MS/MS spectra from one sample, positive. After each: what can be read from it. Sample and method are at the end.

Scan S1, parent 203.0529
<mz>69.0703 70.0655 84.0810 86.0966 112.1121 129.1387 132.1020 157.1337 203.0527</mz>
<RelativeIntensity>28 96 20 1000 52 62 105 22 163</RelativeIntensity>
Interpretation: No formula scored well. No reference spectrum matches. Eluted at 38 s.

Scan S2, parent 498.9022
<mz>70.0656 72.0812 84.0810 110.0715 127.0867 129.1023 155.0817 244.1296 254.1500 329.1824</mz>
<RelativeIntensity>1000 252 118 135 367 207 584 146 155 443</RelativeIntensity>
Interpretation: Probably not a sample metabolite as such: salt cluster ion, C7H3O10F6Na6+. A better scan would help confirm this. Eluted at 38 s.

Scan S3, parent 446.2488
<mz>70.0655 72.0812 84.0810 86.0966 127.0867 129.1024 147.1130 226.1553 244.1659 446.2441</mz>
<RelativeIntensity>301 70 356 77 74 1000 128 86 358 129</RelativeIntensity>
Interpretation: Low-mass fragments fit 147.1130 C6H15N2O2+, 129.1024 C6H13N2O+, 127.0867 C6H11N2O+, 86.0966 C5H12N+, 84.0810 C5H10N+, 72.0812 C4H10N+, 70.0655 C4H8N+. No formula scored well. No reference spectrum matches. Eluted at 39 s.

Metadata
MS platform: Q Exactive
Preparation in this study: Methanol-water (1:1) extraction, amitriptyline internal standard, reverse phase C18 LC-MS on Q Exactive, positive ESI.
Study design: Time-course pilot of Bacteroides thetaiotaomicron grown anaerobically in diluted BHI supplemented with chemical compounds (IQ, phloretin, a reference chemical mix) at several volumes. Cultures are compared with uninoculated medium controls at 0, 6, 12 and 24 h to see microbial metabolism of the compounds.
Time: 0 h
Medium: diluted BHI
Run type: medium control
Method: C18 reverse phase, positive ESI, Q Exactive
Treatment: phloretin
Setting: anaerobic
Extract: methanol-water (1:1)
Dataset: Bacteroides thetaiotaomicron
Keywords: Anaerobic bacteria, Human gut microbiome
